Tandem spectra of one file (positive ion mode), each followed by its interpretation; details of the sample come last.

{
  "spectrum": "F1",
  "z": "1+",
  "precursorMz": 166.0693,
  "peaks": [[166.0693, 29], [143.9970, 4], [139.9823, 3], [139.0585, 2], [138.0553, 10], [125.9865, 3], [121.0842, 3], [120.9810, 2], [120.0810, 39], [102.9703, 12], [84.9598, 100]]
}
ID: Fragments with one fitting formula: 120.0810 C8H10N+. Observed at 1.2 min.

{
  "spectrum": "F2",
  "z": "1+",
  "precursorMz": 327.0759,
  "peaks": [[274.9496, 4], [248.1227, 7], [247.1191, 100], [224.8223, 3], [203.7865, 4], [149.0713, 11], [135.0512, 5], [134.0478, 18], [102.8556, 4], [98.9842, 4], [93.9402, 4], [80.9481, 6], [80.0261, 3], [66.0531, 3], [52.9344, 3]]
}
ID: Tentative composition C12H15N4O5S+. (p = 0.68). Observed at 1.6 min.
Fragment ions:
m/z 247.1191 C12H15N4O2+
m/z 149.0713 C8H9N2O+
m/z 134.0478 C7H6N2O+•

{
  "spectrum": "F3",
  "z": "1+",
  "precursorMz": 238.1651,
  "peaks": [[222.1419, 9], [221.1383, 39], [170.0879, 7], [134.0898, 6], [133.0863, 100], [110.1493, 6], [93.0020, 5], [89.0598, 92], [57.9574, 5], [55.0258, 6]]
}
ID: Tentatively 15-Crown-5, C1COCCOCCOCCOCCO1 (C10H20O5, [M+NH4]+). (p = 0.57). Observed at 1.9 min.
Fragment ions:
m/z 221.1383 C10H21O5+
m/z 133.0863 C6H13O3+
m/z 89.0598 C4H9O2+
Ranked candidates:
15-Crown-5, C1COCCOCCOCCOCCO1 as [M+NH4]+ (0.57)
2-[2-[2-[2-(2-aminoethoxy)ethoxy]ethoxy]ethoxy]ethanol, NCCOCCOCCOCCOCCO as [M+H]+ (0.05)
something else (0.38)

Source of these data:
Source: Homo sapiens
Instrument: Q Exactive
Study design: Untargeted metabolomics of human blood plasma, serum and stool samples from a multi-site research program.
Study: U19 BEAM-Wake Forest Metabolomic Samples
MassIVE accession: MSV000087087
